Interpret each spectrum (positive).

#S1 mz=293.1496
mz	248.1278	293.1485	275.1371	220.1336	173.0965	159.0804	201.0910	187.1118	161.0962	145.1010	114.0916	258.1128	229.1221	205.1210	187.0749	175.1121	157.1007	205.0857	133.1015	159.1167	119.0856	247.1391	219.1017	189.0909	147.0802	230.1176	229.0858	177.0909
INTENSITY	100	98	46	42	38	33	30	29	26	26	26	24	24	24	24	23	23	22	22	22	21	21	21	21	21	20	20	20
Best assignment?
Tentative composition C15H21N2O4+. It comes off at 206 s.
Chance of each structure for C15H20N2O4 [M+H]+: Bripiodionen, CC(C)C1OC(=C2C(=O)C(CC(N)=O)N=C2O)C=CC1C: 10%; other: 90%
Annotated peaks: 114.0916 C6H12NO+; 119.0856 C9H11+; 133.1015 C10H13+; 145.1010 C11H13+; 147.0802 C10H11O+; 157.1007 C12H13+; 159.0804 C11H11O+; 159.1167 C12H15+; 161.0962 C11H13O+; 173.0965 C12H13O+; 175.1121 C12H15O+; 177.0909 C11H13O2+; 187.0749 C12H11O2+; 187.1118 C13H15O+; 189.0909 C12H13O2+; 201.0910 C13H13O2+ loss of C2H8N2O2; 205.0857 C12H13O3+ loss of C3H8N2O; 219.1017 C13H15O3+ loss of C2H6N2O; 220.1336 C13H18NO2+ loss of C2H3NO2; 229.0858 C14H13O3+ loss of CH8N2O; 230.1176 C14H16NO2+ loss of CH5NO2; 248.1278 C14H18NO3+ loss of CH3NO; 258.1128 C15H16NO3+ loss of H2O + NH3; 293.1485 C15H21N2O4+ (precursor)

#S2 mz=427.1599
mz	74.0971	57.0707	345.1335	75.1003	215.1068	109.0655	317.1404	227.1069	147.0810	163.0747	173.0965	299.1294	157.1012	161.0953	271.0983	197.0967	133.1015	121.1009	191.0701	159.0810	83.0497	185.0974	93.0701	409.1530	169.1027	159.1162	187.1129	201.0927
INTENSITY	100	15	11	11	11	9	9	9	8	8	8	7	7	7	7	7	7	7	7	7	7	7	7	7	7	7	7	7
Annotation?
Ion formula C20H27O10+; adduct and structure open. This scan alone may not settle the call. Much of the strong signal is not assigned to this ion. It comes off at 223 s.

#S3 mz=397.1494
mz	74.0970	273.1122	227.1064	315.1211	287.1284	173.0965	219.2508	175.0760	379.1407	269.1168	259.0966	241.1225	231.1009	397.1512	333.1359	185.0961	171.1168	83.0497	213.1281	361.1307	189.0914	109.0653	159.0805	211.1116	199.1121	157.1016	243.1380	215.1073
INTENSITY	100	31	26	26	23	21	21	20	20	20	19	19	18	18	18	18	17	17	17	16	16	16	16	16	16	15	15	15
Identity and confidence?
C19H25O9+; most likely C19H24O9 as [M+H]+. No structure assigned. It comes off at 234 s.
Annotated peaks: 83.0497 C5H7O+; 109.0653 C7H9O+; 157.1016 C12H13+; 159.0805 C11H11O+; 171.1168 C13H15+; 173.0965 C12H13O+; 175.0760 C11H11O2+; 185.0961 C13H13O+; 189.0914 C12H13O2+; 199.1121 C14H15O+; 211.1116 C15H15O+; 213.1281 C15H17O+; 215.1073 C14H15O2+; 227.1064 C15H15O2+; 241.1225 C16H17O2+; 243.1380 C16H19O2+; 259.0966 C15H15O4+; 273.1122 C16H17O4+; 287.1284 C17H19O4+; 379.1407 C19H23O8+ loss of H2O; 397.1512 C19H25O9+ (precursor)

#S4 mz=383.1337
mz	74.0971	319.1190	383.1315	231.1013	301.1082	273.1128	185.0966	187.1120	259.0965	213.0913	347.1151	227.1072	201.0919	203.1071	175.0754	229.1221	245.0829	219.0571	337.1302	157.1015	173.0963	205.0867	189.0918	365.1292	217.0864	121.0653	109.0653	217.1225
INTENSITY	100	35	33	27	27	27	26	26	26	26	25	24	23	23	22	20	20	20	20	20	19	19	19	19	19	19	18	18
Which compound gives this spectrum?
C18H23O9+; most likely C18H22O9 as [M+H]+. No structure assigned. It comes off at 192 s.
Annotated peaks: 109.0653 C7H9O+; 121.0653 C8H9O+; 157.1015 C12H13+; 173.0963 C12H13O+; 175.0754 C11H11O2+; 185.0966 C13H13O+; 187.1120 C13H15O+; 189.0918 C12H13O2+; 201.0919 C13H13O2+; 203.1071 C13H15O2+; 205.0867 C12H13O3+; 213.0913 C14H13O2+; 217.0864 C13H13O3+; 217.1225 C14H17O2+; 227.1072 C15H15O2+; 229.1221 C15H17O2+; 231.1013 C14H15O3+; 259.0965 C15H15O4+; 273.1128 C16H17O4+; 301.1082 C17H17O5+ loss of CH6O4; 319.1190 C17H19O6+ loss of CH2O2 + H2O; 383.1315 C18H23O9+ (precursor)

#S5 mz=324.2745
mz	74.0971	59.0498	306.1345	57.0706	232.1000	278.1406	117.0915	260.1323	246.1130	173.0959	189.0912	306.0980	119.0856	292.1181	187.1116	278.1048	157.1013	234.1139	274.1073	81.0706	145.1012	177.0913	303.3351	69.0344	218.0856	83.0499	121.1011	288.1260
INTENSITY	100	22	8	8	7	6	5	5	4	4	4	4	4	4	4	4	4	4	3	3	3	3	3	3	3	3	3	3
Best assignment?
Tentative composition C16H38NO5+. It comes off at 230 s.
Annotated peaks: 57.0706 C4H9+; 59.0498 C3H7O+; 117.0915 C6H13O2+; 119.0856 C9H11+

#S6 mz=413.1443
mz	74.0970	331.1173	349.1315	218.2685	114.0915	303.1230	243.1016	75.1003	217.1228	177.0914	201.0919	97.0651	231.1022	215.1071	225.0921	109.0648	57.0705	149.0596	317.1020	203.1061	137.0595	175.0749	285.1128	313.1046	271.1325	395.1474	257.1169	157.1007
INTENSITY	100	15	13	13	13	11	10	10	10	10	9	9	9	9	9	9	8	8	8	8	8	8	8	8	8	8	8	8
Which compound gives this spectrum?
C19H25O10+; most likely C19H24O10 as [M+H]+. No structure assigned. Much of the strong signal is not assigned to this ion. It comes off at 214 s.

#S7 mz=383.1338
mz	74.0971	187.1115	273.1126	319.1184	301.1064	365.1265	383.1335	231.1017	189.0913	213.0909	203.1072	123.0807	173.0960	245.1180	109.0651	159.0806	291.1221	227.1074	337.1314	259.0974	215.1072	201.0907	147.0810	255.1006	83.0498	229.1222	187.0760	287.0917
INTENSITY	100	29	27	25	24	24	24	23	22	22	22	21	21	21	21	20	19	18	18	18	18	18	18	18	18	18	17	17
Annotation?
C18H23O9+; most likely C18H22O9 as [M+H]+. No structure assigned. It comes off at 227 s.
Annotated peaks: 83.0498 C5H7O+; 109.0651 C7H9O+; 123.0807 C8H11O+; 147.0810 C10H11O+; 159.0806 C11H11O+; 173.0960 C12H13O+; 187.0760 C12H11O2+; 187.1115 C13H15O+; 189.0913 C12H13O2+; 201.0907 C13H13O2+; 203.1072 C13H15O2+; 213.0909 C14H13O2+; 215.1072 C14H15O2+; 227.1074 C15H15O2+; 229.1222 C15H17O2+; 231.1017 C14H15O3+; 245.1180 C15H17O3+; 259.0974 C15H15O4+; 273.1126 C16H17O4+; 287.0917 C16H15O5+ loss of C2H8O4; 319.1184 C17H19O6+ loss of CH2O2 + H2O; 383.1335 C18H23O9+ (precursor)

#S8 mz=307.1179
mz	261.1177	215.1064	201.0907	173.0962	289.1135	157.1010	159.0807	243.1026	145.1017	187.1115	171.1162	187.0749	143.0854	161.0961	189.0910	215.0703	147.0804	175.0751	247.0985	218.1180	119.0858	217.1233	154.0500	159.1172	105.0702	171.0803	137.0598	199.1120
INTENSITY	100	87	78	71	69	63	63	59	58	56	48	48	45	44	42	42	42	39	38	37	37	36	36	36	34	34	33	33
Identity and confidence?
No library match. No confident formula. Precursor loses CH2O2 + H2O to 243.1026, C5H8O4 to 175.0751. Small ions: 161.0961 C11H13O+, 159.1172 C12H15+, 154.0500 C7H8NO3+, 147.0804 C10H11O+, 145.1017 C11H13+, 143.0854 C11H11+, 119.0858 C9H11+, 105.0702 C8H9+. It comes off at 190 s.

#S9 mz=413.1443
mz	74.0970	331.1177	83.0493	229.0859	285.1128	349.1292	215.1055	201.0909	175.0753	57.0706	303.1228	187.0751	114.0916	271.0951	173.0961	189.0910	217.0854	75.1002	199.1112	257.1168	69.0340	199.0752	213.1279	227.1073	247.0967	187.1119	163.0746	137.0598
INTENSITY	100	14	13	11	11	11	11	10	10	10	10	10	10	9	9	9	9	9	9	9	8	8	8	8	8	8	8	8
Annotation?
Tentative composition C19H25O10+. It comes off at 201 s.

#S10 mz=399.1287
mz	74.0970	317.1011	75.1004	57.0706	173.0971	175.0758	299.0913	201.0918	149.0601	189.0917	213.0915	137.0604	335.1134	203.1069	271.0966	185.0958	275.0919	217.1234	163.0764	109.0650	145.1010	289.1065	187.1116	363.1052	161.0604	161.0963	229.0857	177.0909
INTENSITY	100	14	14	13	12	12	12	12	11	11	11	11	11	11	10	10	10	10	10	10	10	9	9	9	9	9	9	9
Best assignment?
Tentative composition C18H23O10+. This scan alone may not settle the call. It comes off at 203 s.
Annotated peaks: 57.0706 C4H9+; 109.0650 C7H9O+; 137.0604 C8H9O2+; 145.1010 C11H13+; 149.0601 C9H9O2+; 161.0604 C10H9O2+; 161.0963 C11H13O+; 163.0764 C10H11O2+; 173.0971 C12H13O+; 175.0758 C11H11O2+; 177.0909 C11H13O2+; 185.0958 C13H13O+; 187.1116 C13H15O+; 189.0917 C12H13O2+; 201.0918 C13H13O2+; 203.1069 C13H15O2+; 213.0915 C14H13O2+; 217.1234 C14H17O2+; 229.0857 C14H13O3+; 271.0966 C16H15O4+; 275.0919 C15H15O5+; 299.0913 C17H15O5+; 335.1134 C17H19O7+ loss of CH2O2 + H2O

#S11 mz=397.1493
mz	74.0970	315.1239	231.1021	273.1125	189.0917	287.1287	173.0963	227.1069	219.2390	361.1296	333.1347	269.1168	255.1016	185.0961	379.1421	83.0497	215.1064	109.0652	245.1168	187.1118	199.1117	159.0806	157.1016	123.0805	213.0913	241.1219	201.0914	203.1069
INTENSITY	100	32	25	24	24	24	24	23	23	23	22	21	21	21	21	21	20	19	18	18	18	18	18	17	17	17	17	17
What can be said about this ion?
C19H25O9+; most likely C19H24O9 as [M+H]+. No structure assigned. It comes off at 213 s.
Annotated peaks: 83.0497 C5H7O+; 109.0652 C7H9O+; 123.0805 C8H11O+; 157.1016 C12H13+; 159.0806 C11H11O+; 173.0963 C12H13O+; 185.0961 C13H13O+; 187.1118 C13H15O+; 189.0917 C12H13O2+; 199.1117 C14H15O+; 201.0914 C13H13O2+; 203.1069 C13H15O2+; 213.0913 C14H13O2+; 215.1064 C14H15O2+; 227.1069 C15H15O2+; 231.1021 C14H15O3+; 241.1219 C16H17O2+; 255.1016 C16H15O3+; 273.1125 C16H17O4+; 287.1287 C17H19O4+; 315.1239 C18H19O5+ loss of CH6O4; 333.1347 C18H21O6+ loss of CH2O2 + H2O; 361.1296 C19H21O7+ loss of 2 H2O

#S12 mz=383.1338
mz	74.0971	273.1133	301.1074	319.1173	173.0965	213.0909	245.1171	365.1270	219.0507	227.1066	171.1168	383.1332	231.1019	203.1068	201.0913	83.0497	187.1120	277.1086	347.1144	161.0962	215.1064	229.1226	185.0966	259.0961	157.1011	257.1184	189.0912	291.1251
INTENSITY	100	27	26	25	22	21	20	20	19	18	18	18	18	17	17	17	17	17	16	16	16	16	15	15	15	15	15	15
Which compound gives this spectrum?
C18H23O9+; most likely C18H22O9 as [M+H]+. No structure assigned. It comes off at 204 s.
Annotated peaks: 83.0497 C5H7O+; 157.1011 C12H13+; 161.0962 C11H13O+; 171.1168 C13H15+; 173.0965 C12H13O+; 185.0966 C13H13O+; 187.1120 C13H15O+; 189.0912 C12H13O2+; 201.0913 C13H13O2+; 203.1068 C13H15O2+; 213.0909 C14H13O2+; 215.1064 C14H15O2+; 219.0507 C8H11O7+; 227.1066 C15H15O2+; 229.1226 C15H17O2+; 231.1019 C14H15O3+; 245.1171 C15H17O3+; 257.1184 C16H17O3+; 273.1133 C16H17O4+; 277.1086 C15H17O5+; 301.1074 C17H17O5+ loss of CH6O4; 347.1144 C18H19O7+ loss of 2 H2O; 383.1332 C18H23O9+ (precursor)

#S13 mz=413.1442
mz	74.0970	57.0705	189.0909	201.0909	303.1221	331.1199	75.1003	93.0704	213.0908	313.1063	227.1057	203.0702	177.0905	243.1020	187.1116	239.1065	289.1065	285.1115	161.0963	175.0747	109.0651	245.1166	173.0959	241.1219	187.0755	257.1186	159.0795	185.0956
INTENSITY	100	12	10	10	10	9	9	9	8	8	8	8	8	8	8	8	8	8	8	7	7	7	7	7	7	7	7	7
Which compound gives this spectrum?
C19H25O10+; most likely C19H24O10 as [M+H]+. No structure assigned. Much of the strong signal is not assigned to this ion. It comes off at 208 s.

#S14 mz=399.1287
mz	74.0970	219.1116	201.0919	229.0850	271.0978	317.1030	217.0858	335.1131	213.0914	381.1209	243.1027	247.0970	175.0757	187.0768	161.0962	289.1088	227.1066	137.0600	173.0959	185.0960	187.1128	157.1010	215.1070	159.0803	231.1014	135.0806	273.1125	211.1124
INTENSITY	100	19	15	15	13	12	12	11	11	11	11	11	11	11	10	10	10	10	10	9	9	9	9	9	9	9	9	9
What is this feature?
Tentative composition C18H23O10+. It comes off at 196 s.

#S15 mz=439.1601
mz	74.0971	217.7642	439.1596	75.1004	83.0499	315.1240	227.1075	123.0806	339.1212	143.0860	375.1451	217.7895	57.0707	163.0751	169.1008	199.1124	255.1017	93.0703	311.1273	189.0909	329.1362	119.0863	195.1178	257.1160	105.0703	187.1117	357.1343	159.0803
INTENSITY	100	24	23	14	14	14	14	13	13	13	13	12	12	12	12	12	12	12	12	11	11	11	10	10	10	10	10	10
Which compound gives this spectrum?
Tentative composition C21H27O10+. This scan alone may not settle the call. It comes off at 237 s.
Annotated peaks: 57.0707 C4H9+; 83.0499 C5H7O+; 93.0703 C7H9+; 105.0703 C8H9+; 119.0863 C9H11+; 123.0806 C8H11O+; 143.0860 C11H11+; 159.0803 C11H11O+; 163.0751 C10H11O2+; 169.1008 C13H13+; 187.1117 C13H15O+; 189.0909 C12H13O2+; 195.1178 C15H15+; 199.1124 C14H15O+; 227.1075 C15H15O2+; 255.1017 C16H15O3+; 315.1240 C18H19O5+; 357.1343 C20H21O6+ loss of CH6O4; 375.1451 C20H23O7+ loss of CH2O2 + H2O; 439.1596 C21H27O10+ (precursor)

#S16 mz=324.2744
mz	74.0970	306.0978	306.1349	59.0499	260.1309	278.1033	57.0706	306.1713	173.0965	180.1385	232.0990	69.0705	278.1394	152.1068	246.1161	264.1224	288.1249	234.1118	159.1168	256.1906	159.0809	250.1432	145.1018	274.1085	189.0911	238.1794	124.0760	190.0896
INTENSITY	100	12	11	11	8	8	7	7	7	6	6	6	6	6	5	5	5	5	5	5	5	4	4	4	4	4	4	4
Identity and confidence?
Tentative composition C16H38NO5+. It comes off at 219 s.
Annotated peaks: 57.0706 C4H9+; 59.0499 C3H7O+; 69.0705 C5H9+; 145.1018 C11H13+; 152.1068 C9H14NO+; 159.1168 C12H15+

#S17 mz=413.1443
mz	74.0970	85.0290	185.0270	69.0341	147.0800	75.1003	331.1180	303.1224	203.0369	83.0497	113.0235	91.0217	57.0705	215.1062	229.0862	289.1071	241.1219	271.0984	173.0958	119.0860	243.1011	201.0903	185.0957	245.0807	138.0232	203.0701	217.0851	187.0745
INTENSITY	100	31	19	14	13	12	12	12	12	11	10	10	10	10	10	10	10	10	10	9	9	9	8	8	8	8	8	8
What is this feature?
Tentative composition C19H25O10+. Much of the strong signal is not assigned to this ion. It comes off at 195 s.

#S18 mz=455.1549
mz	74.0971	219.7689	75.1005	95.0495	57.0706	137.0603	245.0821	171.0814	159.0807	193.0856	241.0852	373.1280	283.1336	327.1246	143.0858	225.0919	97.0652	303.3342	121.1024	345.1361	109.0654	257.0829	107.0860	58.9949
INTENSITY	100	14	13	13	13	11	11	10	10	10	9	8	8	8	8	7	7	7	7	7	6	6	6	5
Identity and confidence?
Tentative composition C21H27O11+. Another ion of the same compound would help confirm this. Much of the strong signal is not assigned to this ion. It comes off at 193 s.

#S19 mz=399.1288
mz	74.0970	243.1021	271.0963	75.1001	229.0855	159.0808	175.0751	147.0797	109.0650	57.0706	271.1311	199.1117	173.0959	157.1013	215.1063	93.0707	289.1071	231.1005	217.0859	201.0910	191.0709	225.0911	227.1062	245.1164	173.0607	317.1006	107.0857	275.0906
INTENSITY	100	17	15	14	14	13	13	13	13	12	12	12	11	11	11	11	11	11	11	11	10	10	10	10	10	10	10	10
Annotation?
Tentative composition C18H23O10+. This scan alone may not settle the call. It comes off at 209 s.
Annotated peaks: 57.0706 C4H9+; 93.0707 C7H9+; 107.0857 C8H11+; 109.0650 C7H9O+; 157.1013 C12H13+; 159.0808 C11H11O+; 173.0607 C11H9O2+; 173.0959 C12H13O+; 175.0751 C11H11O2+; 191.0709 C11H11O3+; 199.1117 C14H15O+; 201.0910 C13H13O2+; 215.1063 C14H15O2+; 217.0859 C13H13O3+; 225.0911 C15H13O2+; 227.1062 C15H15O2+; 229.0855 C14H13O3+; 243.1021 C15H15O3+; 271.0963 C16H15O4+; 289.1071 C16H17O5+

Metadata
Source given for the study: environmental samples
Mass spectrometer: Q Exactive HF
Preparation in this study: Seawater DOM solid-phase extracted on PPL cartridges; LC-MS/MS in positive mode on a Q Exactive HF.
Method: LC-MS/MS positive mode, Q Exactive HF
Material: seawater dissolved organic matter
Extract: PPL solid-phase extraction
Setting: incubation experiment E3
Title: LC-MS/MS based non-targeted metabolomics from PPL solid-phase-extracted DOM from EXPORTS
Keywords: DOM, LC-MS/MS
